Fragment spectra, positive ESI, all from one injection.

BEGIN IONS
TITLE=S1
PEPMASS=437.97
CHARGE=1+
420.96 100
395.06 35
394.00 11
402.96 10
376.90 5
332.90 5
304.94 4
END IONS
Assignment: Likely inorganic or metal-containing ion. (p = 0.65). Elutes at 810 s. Collision energy 35.

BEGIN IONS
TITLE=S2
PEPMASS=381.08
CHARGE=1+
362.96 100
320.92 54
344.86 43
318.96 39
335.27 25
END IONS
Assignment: Likely inorganic or metal-containing ion. (p = 0.65). Elutes at 852 s. Collision energy 35.

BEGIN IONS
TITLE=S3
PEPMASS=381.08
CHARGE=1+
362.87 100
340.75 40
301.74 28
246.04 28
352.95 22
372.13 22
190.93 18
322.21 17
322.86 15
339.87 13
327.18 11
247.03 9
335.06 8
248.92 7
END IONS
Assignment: Likely inorganic or metal-containing ion. (p = 0.65). Elutes at 1229 s. Collision energy 35.

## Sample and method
Listed for the study as a whole: food metagenome, blank sample
Mass spectrometer: LTQ-FT (Thermo Fisher Scientific)
Run details: food: Liquid milk; organism: food metagenome
Data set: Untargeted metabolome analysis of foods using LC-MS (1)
